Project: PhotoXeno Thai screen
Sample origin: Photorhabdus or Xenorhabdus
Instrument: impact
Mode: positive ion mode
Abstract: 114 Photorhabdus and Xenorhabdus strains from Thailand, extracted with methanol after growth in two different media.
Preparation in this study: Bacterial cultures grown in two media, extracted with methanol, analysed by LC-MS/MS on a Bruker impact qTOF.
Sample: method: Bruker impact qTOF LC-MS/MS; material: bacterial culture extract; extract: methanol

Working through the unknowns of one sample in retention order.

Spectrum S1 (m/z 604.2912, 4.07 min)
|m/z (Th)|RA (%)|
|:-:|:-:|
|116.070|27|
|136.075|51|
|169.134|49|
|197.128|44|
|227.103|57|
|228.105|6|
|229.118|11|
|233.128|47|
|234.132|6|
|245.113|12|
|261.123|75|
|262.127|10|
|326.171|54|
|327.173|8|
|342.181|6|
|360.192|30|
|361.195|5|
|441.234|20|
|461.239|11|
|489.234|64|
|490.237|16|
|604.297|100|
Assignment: Likely beta-casochemotide-1, CC(C)C(NC(=O)C1CCCN1C(=O)C(N)Cc1ccc(O)cc1)C(=O)NC(CCC(=O)O)C(=O)N1CCCC1C(=O)O or a close isomer (C29H41N5O9, [M+H]+). Likely class: Polypeptides.
Fragment ions: 604.297 = precursor; 489.234 = C24H33N4O7+ (C5H9NO2 lost); 229.118 = C10H17N2O4+; 227.103 = C10H15N2O4+; 197.128 = C10H17N2O2+; 169.134 = C9H17N2O+; 136.075 = C8H10NO+; 116.070 = C5H10NO2+
Ranked candidates for C29H41N5O9 [M+H]+: beta-casochemotide-1, CC(C)C(NC(=O)C1CCCN1C(=O)C(N)Cc1ccc(O)cc1)C(=O)NC(CCC(=O)O)C(=O)N1CCCC1C(=O)O: 74%; other: 26%

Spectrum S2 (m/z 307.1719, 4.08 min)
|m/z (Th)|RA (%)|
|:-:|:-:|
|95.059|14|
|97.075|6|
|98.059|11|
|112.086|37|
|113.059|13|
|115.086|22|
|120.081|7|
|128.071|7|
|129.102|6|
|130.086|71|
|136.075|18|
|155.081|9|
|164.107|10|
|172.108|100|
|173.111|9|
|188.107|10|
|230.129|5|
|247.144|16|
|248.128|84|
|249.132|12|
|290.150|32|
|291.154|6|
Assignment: Tentatively COC(=O)C(CCCN=C(N)N)NC(=O)Cc1ccccc1 (C15H22N4O3, [M+H]+). Likely class: Carboxylic acids and derivatives.
Fragment ions: 290.150 = C15H20N3O3+ (NH3 lost); 248.128 = C14H18NO3+ (CH5N3 lost); 247.144 = C14H19N2O2+ (CH4N2O lost); 230.129 = C13H16N3O+ (C2H7NO2 lost); 188.107 = C12H14NO+ (C3H9N3O2 lost); 172.108 = C7H14N3O2+ (C8H9NO lost); 164.107 = C10H14NO+ (C5H9N3O2 lost); 155.081 = C7H11N2O2+ (C8H12N2O lost); 136.075 = C8H10NO+ (C7H13N3O2 lost); 130.086 = C6H12NO2+ (C9H11N3O lost); 129.102 = C6H13N2O+ (C9H10N2O2 lost); 128.071 = C6H10NO2+ (C9H13N3O lost); 115.086 = C5H11N2O+ (C10H12N2O2 lost); 113.059 = C6H9O2+ (C9H14N4O lost); 112.086 = C5H10N3+ (C10H13NO3 lost); 98.059 = C5H8NO+; 97.075 = C5H9N2+; 95.059 = C5H7N2+
Ranked candidates for C15H22N4O3 [M+H]+: COC(=O)C(CCCN=C(N)N)NC(=O)Cc1ccccc1: 57%; other: 43%

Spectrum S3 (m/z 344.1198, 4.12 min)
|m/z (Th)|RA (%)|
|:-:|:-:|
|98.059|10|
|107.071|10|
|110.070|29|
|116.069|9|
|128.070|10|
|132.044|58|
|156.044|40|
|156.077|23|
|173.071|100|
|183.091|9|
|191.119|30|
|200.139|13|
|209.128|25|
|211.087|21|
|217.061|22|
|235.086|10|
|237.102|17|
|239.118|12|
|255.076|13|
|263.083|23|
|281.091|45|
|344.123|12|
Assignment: Fragments with one fitting formula: 116.069 C5H10NO2+. Tentative formulas, best first: C15H20F2N3O2S+, score 0.46. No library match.

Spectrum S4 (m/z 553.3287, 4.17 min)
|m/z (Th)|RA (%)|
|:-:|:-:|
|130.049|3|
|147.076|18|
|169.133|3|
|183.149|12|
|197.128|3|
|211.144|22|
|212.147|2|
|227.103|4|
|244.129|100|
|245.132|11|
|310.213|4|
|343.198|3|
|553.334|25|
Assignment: Tentatively CC(C)CC(N)C(=O)N1CCCC1C(=O)NC(C(=O)N1CCCC1C(=O)NC(CCC(N)=O)C(=O)O)C(C)C or a related isomer (C26H44N6O7, [M+H]+).
Fragment ions: 553.334 = precursor; 211.144 = C11H19N2O2+; 183.149 = C10H19N2O+; 147.076 = C5H11N2O3+
Ranked candidates for C26H44N6O7 [M+H]+: CC(C)CC(N)C(=O)N1CCCC1C(=O)NC(C(=O)N1CCCC1C(=O)NC(CCC(N)=O)C(=O)O)C(C)C: 54%; CCC(C)C(N)C(=O)N1CCCC1C(=O)NC(C(=O)N1CCCC1C(=O)NC(CCC(N)=O)C(=O)O)C(C)C (in silico): 7%; other: 39%

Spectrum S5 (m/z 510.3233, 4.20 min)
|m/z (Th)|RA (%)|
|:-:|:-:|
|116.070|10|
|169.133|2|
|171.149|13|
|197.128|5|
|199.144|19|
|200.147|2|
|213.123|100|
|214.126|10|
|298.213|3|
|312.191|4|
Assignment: Likely CC(C)C(N)C(=O)NC(C(=O)NC(C(=O)N1CCCC1C(=O)N1CCCC1C(=O)O)C(C)C)C(C)C or a close isomer (C25H43N5O6, [M+H]+). Likely class: Polypeptides.
Fragment ions: 312.191 = C15H26N3O4+ (C10H18N2O2 lost); 213.123 = C10H17N2O3+; 199.144 = C10H19N2O2+; 197.128 = C10H17N2O2+; 171.149 = C9H19N2O+; 116.070 = C5H10NO2+
Ranked candidates for C25H43N5O6 [M+H]+: CC(C)C(N)C(=O)NC(C(=O)NC(C(=O)N1CCCC1C(=O)N1CCCC1C(=O)O)C(C)C)C(C)C: 78%; other: 22%

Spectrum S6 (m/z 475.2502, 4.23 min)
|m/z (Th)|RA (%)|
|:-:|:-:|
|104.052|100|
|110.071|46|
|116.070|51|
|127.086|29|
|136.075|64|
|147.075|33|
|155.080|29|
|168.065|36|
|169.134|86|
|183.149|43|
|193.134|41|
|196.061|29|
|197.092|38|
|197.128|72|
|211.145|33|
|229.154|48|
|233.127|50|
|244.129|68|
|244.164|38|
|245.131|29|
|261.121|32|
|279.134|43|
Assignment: Ion C24H35N4O6+, likely [M+H]+ of C24H34N4O6; structure open. Likely class: Polypeptides. A better scan would help confirm this.
Fragment ions: 261.121 = C14H17N2O3+; 244.164 = C11H22N3O3+; 233.127 = C13H17N2O2+; 229.154 = C11H21N2O3+; 197.128 = C10H17N2O2+; 197.092 = C9H13N2O3+; 196.061 = C9H10NO4+; 193.134 = C11H17N2O+; 183.149 = C10H19N2O+; 169.134 = C9H17N2O+; 168.065 = C8H10NO3+; 155.080 = C7H11N2O2+; 147.075 = C5H11N2O3+; 136.075 = C8H10NO+; 127.086 = C6H11N2O+; 116.070 = C5H10NO2+; 110.071 = C5H8N3+
Ranked candidates for C24H34N4O6 [M+H]+: CC(C)C(N)C(=O)N1CCCC1C(=O)NC(Cc1ccc(O)cc1)C(=O)N1CCCC1C(=O)O (in silico): 18%; other: 82%

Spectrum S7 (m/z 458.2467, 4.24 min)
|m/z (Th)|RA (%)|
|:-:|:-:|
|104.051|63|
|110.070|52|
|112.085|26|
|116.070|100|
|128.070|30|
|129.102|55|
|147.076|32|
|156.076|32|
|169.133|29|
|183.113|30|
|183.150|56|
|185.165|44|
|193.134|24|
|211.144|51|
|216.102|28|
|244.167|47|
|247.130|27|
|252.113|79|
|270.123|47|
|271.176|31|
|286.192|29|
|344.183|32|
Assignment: Fragments with one fitting formula: 116.070 C5H10NO2+. No formula scored well. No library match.

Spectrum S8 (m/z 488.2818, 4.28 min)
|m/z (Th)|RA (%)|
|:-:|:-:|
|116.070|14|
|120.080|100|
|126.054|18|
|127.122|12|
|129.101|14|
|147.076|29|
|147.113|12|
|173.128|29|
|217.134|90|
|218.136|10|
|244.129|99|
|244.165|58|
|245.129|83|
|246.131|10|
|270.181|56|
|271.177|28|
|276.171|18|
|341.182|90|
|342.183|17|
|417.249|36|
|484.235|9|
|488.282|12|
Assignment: Fragments with one fitting formula: 127.122 C7H15N2+, 116.070 C5H10NO2+. No formula scored well. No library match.

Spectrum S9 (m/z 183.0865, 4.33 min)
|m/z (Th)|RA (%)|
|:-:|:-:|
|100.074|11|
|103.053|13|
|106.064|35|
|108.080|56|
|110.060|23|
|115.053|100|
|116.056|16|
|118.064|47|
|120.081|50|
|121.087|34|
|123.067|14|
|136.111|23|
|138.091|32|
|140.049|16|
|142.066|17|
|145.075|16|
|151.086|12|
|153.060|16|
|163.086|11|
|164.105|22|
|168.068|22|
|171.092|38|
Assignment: Neutral losses: C2H4O2 to 123.067. No formula scored well. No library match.

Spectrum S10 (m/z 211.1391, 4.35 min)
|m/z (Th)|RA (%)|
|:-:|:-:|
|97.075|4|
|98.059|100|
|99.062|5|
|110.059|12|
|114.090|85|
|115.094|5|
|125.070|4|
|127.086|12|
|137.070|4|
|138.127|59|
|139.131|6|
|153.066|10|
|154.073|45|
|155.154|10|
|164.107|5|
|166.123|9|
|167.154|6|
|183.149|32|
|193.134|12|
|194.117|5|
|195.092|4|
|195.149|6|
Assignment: Fragments with one fitting formula: 155.154 C9H19N2+. No formula scored well. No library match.

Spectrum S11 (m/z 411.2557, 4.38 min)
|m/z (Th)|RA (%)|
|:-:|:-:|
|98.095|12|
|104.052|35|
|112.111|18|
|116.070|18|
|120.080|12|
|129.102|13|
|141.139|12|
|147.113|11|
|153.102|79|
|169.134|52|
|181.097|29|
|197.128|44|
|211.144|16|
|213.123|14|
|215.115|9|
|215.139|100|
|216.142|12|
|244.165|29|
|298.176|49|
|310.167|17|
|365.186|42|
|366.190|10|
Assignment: Ion C20H35N4O5+, likely [M+H]+ of C20H34N4O5; structure open.
Fragment ions: 215.139 = C10H19N2O3+ (C10H16N2O2 lost); 215.115 = C13H15N2O+ (C7H20N2O4 lost); 213.123 = C10H17N2O3+ (C10H18N2O2 lost); 211.144 = C11H19N2O2+; 197.128 = C10H17N2O2+; 181.097 = C9H13N2O2+; 169.134 = C9H17N2O+; 153.102 = C8H13N2O+; 147.113 = C6H15N2O2+; 141.139 = C8H17N2+; 129.102 = C6H13N2O+; 116.070 = C5H10NO2+; 112.111 = C7H14N+; 98.095 = C6H12N+

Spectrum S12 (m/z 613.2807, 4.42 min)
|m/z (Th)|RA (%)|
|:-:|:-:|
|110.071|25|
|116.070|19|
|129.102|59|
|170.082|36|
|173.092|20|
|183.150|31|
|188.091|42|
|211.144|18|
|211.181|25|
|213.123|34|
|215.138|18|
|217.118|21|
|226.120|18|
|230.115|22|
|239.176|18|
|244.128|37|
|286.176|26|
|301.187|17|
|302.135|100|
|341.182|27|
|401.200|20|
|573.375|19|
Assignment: Fragments with one fitting formula: 116.070 C5H10NO2+. No formula scored well. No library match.

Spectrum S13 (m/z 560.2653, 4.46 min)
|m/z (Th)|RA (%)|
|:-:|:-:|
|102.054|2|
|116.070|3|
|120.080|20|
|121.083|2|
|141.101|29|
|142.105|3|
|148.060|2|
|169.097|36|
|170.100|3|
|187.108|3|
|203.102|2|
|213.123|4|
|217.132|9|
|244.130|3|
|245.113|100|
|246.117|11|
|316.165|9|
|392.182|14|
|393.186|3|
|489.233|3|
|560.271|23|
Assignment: Likely CC(N)C(=O)N1CCCC1C(=O)NC(Cc1ccccc1)C(=O)N1CCCC1C(=O)NC(CCC(=O)O)C(=O)O or a close isomer (C27H37N5O8, [M+H]+). Likely class: Polypeptides.
Fragment ions: 560.271 = precursor; 217.132 = C13H17N2O+; 169.097 = C8H13N2O2+; 141.101 = C7H13N2O+
Ranked candidates for C27H37N5O8 [M+H]+: CC(N)C(=O)N1CCCC1C(=O)NC(Cc1ccccc1)C(=O)N1CCCC1C(=O)NC(CCC(=O)O)C(=O)O: 77%; other: 23%

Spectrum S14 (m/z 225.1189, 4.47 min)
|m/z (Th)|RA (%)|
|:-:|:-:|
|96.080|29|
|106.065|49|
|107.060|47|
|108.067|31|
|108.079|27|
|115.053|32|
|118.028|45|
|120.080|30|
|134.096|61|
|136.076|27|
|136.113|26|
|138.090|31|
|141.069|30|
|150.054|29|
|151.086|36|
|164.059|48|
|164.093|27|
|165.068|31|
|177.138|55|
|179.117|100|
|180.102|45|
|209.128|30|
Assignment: Fragments with one fitting formula: 136.113 C9H14N+. No formula scored well. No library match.

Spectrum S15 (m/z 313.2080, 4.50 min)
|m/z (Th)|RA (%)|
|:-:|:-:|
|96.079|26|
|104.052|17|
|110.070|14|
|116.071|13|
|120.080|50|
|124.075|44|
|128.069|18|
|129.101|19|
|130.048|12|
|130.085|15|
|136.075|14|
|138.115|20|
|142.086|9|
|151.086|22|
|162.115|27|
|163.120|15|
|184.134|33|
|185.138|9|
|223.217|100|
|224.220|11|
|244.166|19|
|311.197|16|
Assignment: Fragments with one fitting formula: 116.071 C5H10NO2+. Tentative formulas, best first: C16H29N2O4+, score 0.11. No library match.

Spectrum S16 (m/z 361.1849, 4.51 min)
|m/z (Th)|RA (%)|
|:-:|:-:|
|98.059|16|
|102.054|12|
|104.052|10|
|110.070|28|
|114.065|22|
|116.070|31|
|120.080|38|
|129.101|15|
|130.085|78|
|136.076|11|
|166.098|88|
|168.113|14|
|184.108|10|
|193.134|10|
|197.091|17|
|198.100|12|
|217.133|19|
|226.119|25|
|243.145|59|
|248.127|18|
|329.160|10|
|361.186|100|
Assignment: Neutral losses: CH4O to 329.160. Fragments with one fitting formula: 116.070 C5H10NO2+, 102.054 C4H8NO2+. Tentative formulas, best first: C18H25N4O4+, score 0.14. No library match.

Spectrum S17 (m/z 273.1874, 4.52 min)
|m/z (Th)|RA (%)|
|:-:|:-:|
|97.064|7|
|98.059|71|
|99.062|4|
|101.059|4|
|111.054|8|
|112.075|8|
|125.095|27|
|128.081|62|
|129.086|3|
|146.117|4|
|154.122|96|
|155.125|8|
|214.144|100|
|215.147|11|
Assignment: Tentative formulas, best first: C12H25N4O3+, score 0.10. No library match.

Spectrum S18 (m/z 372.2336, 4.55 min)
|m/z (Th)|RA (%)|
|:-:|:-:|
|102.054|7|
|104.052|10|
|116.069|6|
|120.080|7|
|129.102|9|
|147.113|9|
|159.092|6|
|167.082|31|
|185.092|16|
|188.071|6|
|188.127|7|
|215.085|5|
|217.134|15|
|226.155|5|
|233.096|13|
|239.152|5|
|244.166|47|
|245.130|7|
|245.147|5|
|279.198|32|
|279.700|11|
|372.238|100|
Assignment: Fragments with one fitting formula: 116.069 C5H10NO2+, 102.054 C4H8NO2+. No formula scored well. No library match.

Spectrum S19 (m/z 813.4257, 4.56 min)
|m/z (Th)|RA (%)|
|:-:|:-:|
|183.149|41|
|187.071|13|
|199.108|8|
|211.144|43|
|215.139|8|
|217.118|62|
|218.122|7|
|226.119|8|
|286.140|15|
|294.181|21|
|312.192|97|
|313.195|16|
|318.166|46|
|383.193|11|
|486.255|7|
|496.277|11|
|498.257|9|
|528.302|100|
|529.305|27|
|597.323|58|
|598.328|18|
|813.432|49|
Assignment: Ion C36H61N8O13+, likely [M+H]+ of C36H60N8O13; structure open.
Fragment ions: 813.432 = precursor; 215.139 = C10H19N2O3+; 211.144 = C11H19N2O2+; 199.108 = C9H15N2O3+; 183.149 = C10H19N2O+

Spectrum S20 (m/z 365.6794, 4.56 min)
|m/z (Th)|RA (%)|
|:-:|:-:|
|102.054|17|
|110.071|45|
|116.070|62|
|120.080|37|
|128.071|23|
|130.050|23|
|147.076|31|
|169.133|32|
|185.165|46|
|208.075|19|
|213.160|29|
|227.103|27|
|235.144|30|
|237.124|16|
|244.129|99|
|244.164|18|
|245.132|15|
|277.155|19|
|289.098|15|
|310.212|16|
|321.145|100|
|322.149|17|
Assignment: Fragments with one fitting formula: 116.070 C5H10NO2+, 102.054 C4H8NO2+. No formula scored well. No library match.

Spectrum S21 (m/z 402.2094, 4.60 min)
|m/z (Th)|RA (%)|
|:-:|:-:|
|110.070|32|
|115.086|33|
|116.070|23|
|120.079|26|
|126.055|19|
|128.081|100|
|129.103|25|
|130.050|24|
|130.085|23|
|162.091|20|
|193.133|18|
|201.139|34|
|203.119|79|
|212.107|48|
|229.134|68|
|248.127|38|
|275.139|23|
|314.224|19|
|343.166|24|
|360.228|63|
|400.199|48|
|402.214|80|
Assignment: Fragments with one fitting formula: 116.070 C5H10NO2+, 115.086 C5H11N2O+. No formula scored well. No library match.

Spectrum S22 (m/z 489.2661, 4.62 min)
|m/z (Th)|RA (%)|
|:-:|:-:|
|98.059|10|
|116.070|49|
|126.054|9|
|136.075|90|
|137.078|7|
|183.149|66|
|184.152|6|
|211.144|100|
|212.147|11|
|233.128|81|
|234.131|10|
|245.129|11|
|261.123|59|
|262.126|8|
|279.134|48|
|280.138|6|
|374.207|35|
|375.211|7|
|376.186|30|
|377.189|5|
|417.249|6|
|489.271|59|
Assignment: Tentatively CC(C)CC(N)C(=O)N1CCCC1C(=O)NC(Cc1ccc(O)cc1)C(=O)N1CCCC1C(=O)O or a related isomer (C25H36N4O6, [M+H]+). Likely class: Polypeptides.
Fragment ions: 489.271 = precursor; 417.249 = C22H33N4O4+ (C3H4O2 lost); 374.207 = C20H28N3O4+ (C5H9NO2 lost); 233.128 = C13H17N2O2+; 211.144 = C11H19N2O2+; 183.149 = C10H19N2O+; 136.075 = C8H10NO+; 126.054 = C6H8NO2+; 116.070 = C5H10NO2+; 98.059 = C5H8NO+
Ranked candidates for C25H36N4O6 [M+H]+: CC(C)CC(N)C(=O)N1CCCC1C(=O)NC(Cc1ccc(O)cc1)C(=O)N1CCCC1C(=O)O: 34%; CCC(C)C(N)C(=O)N1CCCC1C(=O)NC(Cc1ccc(O)cc1)C(=O)N1CCCC1C(=O)O (in silico): 6%; other: 60%
